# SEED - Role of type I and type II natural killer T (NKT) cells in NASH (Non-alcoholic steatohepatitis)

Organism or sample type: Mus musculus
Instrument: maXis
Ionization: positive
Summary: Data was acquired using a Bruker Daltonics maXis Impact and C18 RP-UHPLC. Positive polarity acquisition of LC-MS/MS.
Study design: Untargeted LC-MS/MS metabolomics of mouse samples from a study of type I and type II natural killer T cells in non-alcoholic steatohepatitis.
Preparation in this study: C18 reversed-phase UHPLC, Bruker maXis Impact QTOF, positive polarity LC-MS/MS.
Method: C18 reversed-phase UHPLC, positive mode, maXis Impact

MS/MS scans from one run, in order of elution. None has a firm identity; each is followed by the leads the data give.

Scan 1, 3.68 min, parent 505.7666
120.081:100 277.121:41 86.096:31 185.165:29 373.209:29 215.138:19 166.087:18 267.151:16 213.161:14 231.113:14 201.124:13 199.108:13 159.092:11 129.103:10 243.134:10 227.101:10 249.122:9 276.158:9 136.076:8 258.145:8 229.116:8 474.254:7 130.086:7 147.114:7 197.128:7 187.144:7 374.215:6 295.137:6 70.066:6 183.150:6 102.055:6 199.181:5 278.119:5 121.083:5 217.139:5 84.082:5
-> Fragments with one fitting formula: 102.055 C4H8NO2+, 86.096 C5H12N+, 70.066 C4H8N+. Possible markers: 86.096 (leucine or isoleucine immonium).

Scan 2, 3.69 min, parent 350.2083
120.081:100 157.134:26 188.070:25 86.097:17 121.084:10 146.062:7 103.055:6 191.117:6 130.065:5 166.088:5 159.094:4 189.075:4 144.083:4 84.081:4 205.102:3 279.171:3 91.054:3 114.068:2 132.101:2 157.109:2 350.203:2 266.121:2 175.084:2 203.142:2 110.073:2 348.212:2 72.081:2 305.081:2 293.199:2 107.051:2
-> Ion C18H28N3O4+, likely [M+H]+ of C18H27N3O4; structure open.
Annotated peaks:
  86.097: C5H12N+
  103.055: C8H7+
  130.065: C9H8N+
  157.134: C8H17N2O+ loss of C10H11NO3
  166.088: C9H12NO2+ loss of C9H16N2O2
  188.070: C11H10NO2+ loss of C7H18N2O2
  191.117: C11H15N2O+ loss of C7H13NO3
  350.203: C18H28N3O4+ (precursor)
Possible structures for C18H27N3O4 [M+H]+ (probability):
  0.10 Phe-Ala-Ile, CCC(C)C(NC(=O)C(C)NC(=O)C(N)Cc1ccccc1)C(=O)O
  0.05 Ala-Phe-Leu, CC(C)CC(NC(=O)C(Cc1ccccc1)NC(=O)C(C)N)C(=O)O
  0.85 not listed

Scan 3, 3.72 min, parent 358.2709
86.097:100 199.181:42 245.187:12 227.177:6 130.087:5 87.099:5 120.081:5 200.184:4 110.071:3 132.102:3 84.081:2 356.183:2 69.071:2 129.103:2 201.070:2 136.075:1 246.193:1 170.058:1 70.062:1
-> Ion C18H36N3O4+, likely [M+H]+ of C18H35N3O4; structure open.
Annotated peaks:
  86.097: C5H12N+
  130.087: C6H12NO2+
  199.181: C11H23N2O+ loss of C7H13NO3
  245.187: C12H25N2O3+ loss of C6H11NO
Possible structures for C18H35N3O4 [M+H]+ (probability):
  0.15 Leu-leu-leu, CC(C)CC(N)C(=O)NC(CC(C)C)C(=O)NC(CC(C)C)C(=O)O
  0.04 Ile-Ile-Ile, CCC(C)C(N)C(=O)NC(C(=O)NC(C(=O)O)C(C)CC)C(C)CC
  0.81 not listed

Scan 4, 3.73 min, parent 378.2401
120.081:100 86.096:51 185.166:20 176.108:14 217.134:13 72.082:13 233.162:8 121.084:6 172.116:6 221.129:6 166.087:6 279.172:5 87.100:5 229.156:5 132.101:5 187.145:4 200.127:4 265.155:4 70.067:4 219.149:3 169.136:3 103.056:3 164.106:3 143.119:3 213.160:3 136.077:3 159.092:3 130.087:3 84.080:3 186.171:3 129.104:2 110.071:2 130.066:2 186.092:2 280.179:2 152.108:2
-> [M+H]+ of C20H31N3O4; a weak lead is Val-Leu-Phe, CC(C)CC(NC(=O)C(N)C(C)C)C(=O)NC(Cc1ccccc1)C(=O)O or something close to it.
Annotated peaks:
  72.082: C4H10N+
  86.096: C5H12N+
  132.101: C6H14NO2+
  166.087: C9H12NO2+
  176.108: C11H14NO+
  185.166: C10H21N2O+ loss of C10H11NO3
  187.145: C9H19N2O2+ loss of C11H13NO2
  217.134: C13H17N2O+ loss of C7H15NO3
  221.129: C12H17N2O2+ loss of C8H15NO2
  229.156: C11H21N2O3+ loss of C9H11NO
  279.172: C15H23N2O3+ loss of C5H9NO

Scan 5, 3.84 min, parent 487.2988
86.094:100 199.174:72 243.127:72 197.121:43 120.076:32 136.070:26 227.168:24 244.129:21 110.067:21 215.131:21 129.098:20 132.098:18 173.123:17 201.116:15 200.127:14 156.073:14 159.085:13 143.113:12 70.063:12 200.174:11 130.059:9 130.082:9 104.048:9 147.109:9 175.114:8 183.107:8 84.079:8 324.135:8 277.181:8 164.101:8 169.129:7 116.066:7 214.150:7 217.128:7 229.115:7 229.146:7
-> Fragments with one fitting formula: 84.079 C5H10N+, 70.063 C4H8N+.

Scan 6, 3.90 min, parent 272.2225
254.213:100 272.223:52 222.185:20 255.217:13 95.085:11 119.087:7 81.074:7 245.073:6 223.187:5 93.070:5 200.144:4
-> [M+H]+ of C15H29NO3; best candidate, uncertain: COC(=O)CCCCCCCC1CCC(O)C(C)N1.
Annotated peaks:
  93.070: C7H9+ loss of C8H21NO3
  95.085: C7H11+ loss of C8H19NO3
  119.087: C9H11+ loss of C6H19NO3
  222.185: C14H24NO+ loss of CH6O2
  254.213: C15H28NO2+ loss of H2O
  272.223: C15H30NO3+ (precursor)
Possible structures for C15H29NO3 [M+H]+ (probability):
  0.53 COC(=O)CCCCCCCC1CCC(O)C(C)N1
  0.47 not listed

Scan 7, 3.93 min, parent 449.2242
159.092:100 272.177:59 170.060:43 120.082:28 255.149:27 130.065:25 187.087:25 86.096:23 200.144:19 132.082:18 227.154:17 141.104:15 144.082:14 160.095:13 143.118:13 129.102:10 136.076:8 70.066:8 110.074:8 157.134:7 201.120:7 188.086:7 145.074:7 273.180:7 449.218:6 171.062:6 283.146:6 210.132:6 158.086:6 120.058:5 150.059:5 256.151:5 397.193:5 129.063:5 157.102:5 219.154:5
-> [M+H]+ of C22H32N4O4S; a weak lead is CCC(C)C(NC(=O)C(N)Cc1c[nH]c2ccccc12)C(=O)NC(CCSC)C(=O)O or something close to it.
Annotated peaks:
  70.066: C4H8N+
  86.096: C5H12N+
  120.058: C3H10N3S+
  129.102: C6H13N2O+
  130.065: C9H8N+
  132.082: C9H10N+
  136.076: C8H10NO+
  141.104: C7H13N2O+
  143.118: C7H15N2O+
  144.082: C10H10N+
  145.074: C9H9N2+
  150.059: C5H12NO2S+
  157.102: C12H13+
  157.134: C8H17N2O+
  159.092: C10H11N2+
  187.087: C11H11N2O+
  188.086: C7H14N3OS+
  200.144: C14H18N+
  210.132: C12H20NS+
  219.154: C10H23N2OS+
  227.154: C15H19N2+
  397.193: C18H29N4O4S+ loss of C4H4
  449.218: C22H33N4O4S+ (precursor)
Possible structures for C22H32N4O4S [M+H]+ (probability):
  0.15 CSCCC(NC(=O)C(CC(C)C)NC(=O)C(N)Cc1c[nH]c2ccccc12)C(=O)O
  0.14 CCC(C)C(NC(=O)C(N)Cc1c[nH]c2ccccc12)C(=O)NC(CCSC)C(=O)O
  0.71 not listed

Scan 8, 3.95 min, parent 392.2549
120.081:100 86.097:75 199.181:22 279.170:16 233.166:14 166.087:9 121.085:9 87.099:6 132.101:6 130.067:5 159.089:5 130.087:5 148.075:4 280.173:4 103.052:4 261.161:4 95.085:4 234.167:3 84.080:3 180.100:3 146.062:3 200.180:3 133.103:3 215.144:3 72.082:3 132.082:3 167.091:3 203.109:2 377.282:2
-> [M+H]+ of C21H33N3O4; a weak lead is Leu-Ile-Phe, CCC(C)C(NC(=O)C(N)CC(C)C)C(=O)NC(Cc1ccccc1)C(=O)O or something close to it.
Annotated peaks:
  86.097: C5H12N+
  130.087: C6H12NO2+
  132.101: C6H14NO2+
  148.075: C9H10NO+
  166.087: C9H12NO2+
  199.181: C11H23N2O+ loss of C10H11NO3
  233.166: C14H21N2O+ loss of C7H13NO3
  279.170: C15H23N2O3+ loss of C6H11NO
Possible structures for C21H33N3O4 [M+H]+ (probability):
  0.14 Leu-Leu-Phe, CC(C)CC(N)C(=O)NC(CC(C)C)C(=O)NC(Cc1ccccc1)C(=O)O
  0.05 Ile-Leu-Phe, CCC(C)C(N)C(=O)NC(CC(C)C)C(=O)NC(Cc1ccccc1)C(=O)O
  0.04 Ile-Ile-Phe, CCC(C)C(N)C(=O)NC(C(=O)NC(Cc1ccccc1)C(=O)O)C(C)CC
  0.03 Leu-Ile-Phe, CCC(C)C(NC(=O)C(N)CC(C)C)C(=O)NC(Cc1ccccc1)C(=O)O
  0.74 not listed

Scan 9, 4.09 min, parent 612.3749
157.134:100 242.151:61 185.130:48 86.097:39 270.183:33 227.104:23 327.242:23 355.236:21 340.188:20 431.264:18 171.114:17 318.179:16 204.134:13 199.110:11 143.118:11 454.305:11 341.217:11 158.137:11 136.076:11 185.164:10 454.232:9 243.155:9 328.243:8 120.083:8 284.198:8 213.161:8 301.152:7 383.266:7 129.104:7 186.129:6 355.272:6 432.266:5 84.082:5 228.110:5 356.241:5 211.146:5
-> Fragments with one fitting formula: 129.104 C6H13N2O+, 86.097 C5H12N+, 84.082 C5H10N+. Possible markers: 86.097 (leucine or isoleucine immonium).

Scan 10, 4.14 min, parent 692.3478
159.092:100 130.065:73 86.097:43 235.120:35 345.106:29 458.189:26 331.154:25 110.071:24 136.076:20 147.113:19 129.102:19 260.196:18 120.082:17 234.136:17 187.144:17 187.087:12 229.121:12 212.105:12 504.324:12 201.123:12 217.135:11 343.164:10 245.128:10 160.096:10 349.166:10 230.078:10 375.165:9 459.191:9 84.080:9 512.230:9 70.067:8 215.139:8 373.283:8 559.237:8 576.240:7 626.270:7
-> Fragments with one fitting formula: 86.097 C5H12N+, 84.080 C5H10N+, 70.067 C4H8N+. Possible markers: 86.097 (leucine or isoleucine immonium).

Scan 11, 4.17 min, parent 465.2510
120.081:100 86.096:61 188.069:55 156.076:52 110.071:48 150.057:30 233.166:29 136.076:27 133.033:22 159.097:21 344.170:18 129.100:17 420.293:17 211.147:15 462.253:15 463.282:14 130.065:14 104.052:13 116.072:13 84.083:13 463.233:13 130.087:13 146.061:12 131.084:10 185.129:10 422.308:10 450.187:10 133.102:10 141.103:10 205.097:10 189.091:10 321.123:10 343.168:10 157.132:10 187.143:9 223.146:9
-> [M+H]+ of C26H32N4O4; a weak lead is CC(C)CC(N)C(=O)NC(Cc1ccccc1)C(=O)NC(Cc1c[nH]c2ccccc12)C(=O)O or something close to it.
Annotated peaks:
  86.096: C5H12N+
  110.071: C5H8N3+
  116.072: C5H10NO2+
  130.065: C9H8N+
  130.087: C6H12NO2+
  131.084: C10H11+
  133.102: C10H13+
  136.076: C8H10NO+
  141.103: C7H13N2O+
  146.061: C9H8NO+
  156.076: C6H10N3O2+
  157.132: C8H17N2O+
  185.129: C9H17N2O2+
  187.143: C9H19N2O2+
  189.091: C12H13O2+
  205.097: C11H13N2O2+
  211.147: C16H19+
  233.166: C14H21N2O+
  321.123: C19H17N2O3+ loss of C7H16N2O
Possible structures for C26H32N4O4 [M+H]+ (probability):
  0.23 CC(C)CC(N)C(=O)NC(Cc1ccccc1)C(=O)NC(Cc1c[nH]c2ccccc12)C(=O)O
  0.21 CC(C)CC(NC(=O)C(N)Cc1ccccc1)C(=O)NC(Cc1c[nH]c2ccccc12)C(=O)O
  0.15 CCC(C)C(N)C(=O)NC(Cc1ccccc1)C(=O)NC(Cc1c[nH]c2ccccc12)C(=O)O
  0.08 CCC(C)C(NC(=O)C(N)Cc1ccccc1)C(=O)NC(Cc1c[nH]c2ccccc12)C(=O)O
  0.33 not listed

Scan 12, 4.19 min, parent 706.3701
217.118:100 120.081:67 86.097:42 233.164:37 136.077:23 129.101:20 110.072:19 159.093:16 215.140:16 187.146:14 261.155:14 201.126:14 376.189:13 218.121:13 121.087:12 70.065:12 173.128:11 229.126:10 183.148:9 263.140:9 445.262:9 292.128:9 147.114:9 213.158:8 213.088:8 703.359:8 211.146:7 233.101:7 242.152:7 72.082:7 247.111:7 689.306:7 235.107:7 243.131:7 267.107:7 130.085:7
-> Fragments with one fitting formula: 86.097 C5H12N+, 72.082 C4H10N+, 70.065 C4H8N+. Possible markers: 86.097 (leucine or isoleucine immonium).

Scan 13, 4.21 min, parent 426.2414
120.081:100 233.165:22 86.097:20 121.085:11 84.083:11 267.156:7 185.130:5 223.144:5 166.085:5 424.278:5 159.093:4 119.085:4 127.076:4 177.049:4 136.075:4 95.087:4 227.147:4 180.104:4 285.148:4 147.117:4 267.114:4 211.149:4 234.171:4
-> [M+H]+ of C24H31N3O4; a weak lead is Leu-Phe-Phe, CC(C)CC(N)C(=O)NC(Cc1ccccc1)C(=O)NC(Cc1ccccc1)C(=O)O or something close to it.
Annotated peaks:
  86.097: C5H12N+
  95.087: C7H11+
  119.085: C9H11+
  127.076: C7H11O2+
  136.075: C8H10NO+
  159.093: C10H11N2+
  166.085: C9H12NO2+
  185.130: C9H17N2O2+
  223.144: C12H19N2O2+
  233.165: C14H21N2O+ loss of C10H11NO3
Possible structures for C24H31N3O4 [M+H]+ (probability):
  0.25 Phe-Leu-Phe, CC(C)CC(NC(=O)C(N)Cc1ccccc1)C(=O)NC(Cc1ccccc1)C(=O)O
  0.14 Leu-Phe-Phe, CC(C)CC(N)C(=O)NC(Cc1ccccc1)C(=O)NC(Cc1ccccc1)C(=O)O
  0.04 Phe-Phe-Leu, CC(C)CC(NC(=O)C(Cc1ccccc1)NC(=O)C(N)Cc1ccccc1)C(=O)O
  0.03 Phe-Ile-Phe, CCC(C)C(NC(=O)C(N)Cc1ccccc1)C(=O)NC(Cc1ccccc1)C(=O)O
  0.54 not listed

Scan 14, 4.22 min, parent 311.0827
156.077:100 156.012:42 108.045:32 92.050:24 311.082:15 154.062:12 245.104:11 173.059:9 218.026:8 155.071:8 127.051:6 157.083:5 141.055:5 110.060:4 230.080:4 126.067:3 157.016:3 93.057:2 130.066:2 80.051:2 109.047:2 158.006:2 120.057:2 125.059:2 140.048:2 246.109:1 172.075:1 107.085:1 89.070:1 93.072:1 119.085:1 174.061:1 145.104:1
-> Likely Sulfadimethoxine, COc1cc(NS(=O)(=O)c2ccc(N)cc2)nc(OC)n1 (C12H14N4O4S, [M+H]+).
Annotated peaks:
  92.050: C6H6N+ (piece *c1ccc(N)cc1)
  108.045: C6H6NO+
  110.060: C6H8NO+
  127.051: C5H7N2O2+ loss of C7H8N2O2S
  141.055: C7H9O3+ loss of C5H6N4OS
  154.062: C6H8N3O2+ (piece *Nc1cc(OC)nc(OC)n1)
  155.071: C8H11O3+ loss of C4H4N4OS
  156.012: C6H6NO2S+ (piece *S(=O)(=O)c1ccc(N)cc1)
  156.077: C6H10N3O2+ (piece *Nc1cc(OC)nc(OC)n1)
  245.104: C12H13N4O2+ loss of H2O2S
  311.082: C12H15N4O4S+ (precursor)
Possible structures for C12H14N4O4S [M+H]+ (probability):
  0.79 Sulfadimethoxine, COc1cc(NS(=O)(=O)c2ccc(N)cc2)nc(OC)n1
  0.09 sulphamoprine, COc1cc(OC)nc(NS(=O)(=O)c2ccc(N)cc2)n1
  0.05 Sulfadoxine, COc1ncnc(NS(=O)(=O)c2ccc(N)cc2)c1OC
  0.07 not listed

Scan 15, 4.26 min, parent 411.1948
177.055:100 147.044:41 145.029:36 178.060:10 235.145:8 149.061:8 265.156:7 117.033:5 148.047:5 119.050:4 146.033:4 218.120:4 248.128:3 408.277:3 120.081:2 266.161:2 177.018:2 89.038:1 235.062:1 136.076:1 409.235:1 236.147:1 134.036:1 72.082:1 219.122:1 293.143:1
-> Likely COc1cc(C=CC(=O)NCCCCNC(=O)C=Cc2ccc(O)cc2)ccc1O (C23H26N2O5, [M+H]+). A better scan would help confirm this.
Annotated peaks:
  117.033: C8H5O+
  119.050: C8H7O+ (piece *C=Cc1ccc(O)cc1)
  145.029: C9H5O2+
  147.044: C9H7O2+ coumaroyl acylium
  149.061: C9H9O2+
  177.055: C10H9O3+ feruloyl acylium
  235.145: C13H19N2O2+ (piece *NCCCCNC(=O)C=Cc1ccc(O)cc1)
Possible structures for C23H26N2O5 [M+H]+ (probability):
  0.73 COc1cc(C=CC(=O)NCCCCNC(=O)C=Cc2ccc(O)cc2)ccc1O
  0.27 not listed

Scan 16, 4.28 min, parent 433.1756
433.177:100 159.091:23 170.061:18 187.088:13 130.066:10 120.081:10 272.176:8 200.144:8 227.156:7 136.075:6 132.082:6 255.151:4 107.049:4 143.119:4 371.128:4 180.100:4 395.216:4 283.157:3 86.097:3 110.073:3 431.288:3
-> [M+Na]+ of C23H26N2O5; best candidate, uncertain: COc1cc(C=CC(=O)NCCCCNC(=O)C=Cc2ccc(O)cc2)ccc1O. Another ion of the same compound would help confirm this.
Annotated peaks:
  86.097: C5H12N+
  107.049: C7H7O+
  130.066: C9H8N+
  132.082: C9H10N+
  136.075: C8H10NO+
  143.119: C7H15N2O+
  170.061: C11H8NO+
  187.088: C11H11N2O+
  200.144: C14H18N+
  227.156: C15H19N2+
  255.151: C16H19N2O+ loss of C7H7NaO4
  371.128: C22H20NaO4+ loss of CH6N2O
  433.177: C23H26N2NaO5+ (precursor)
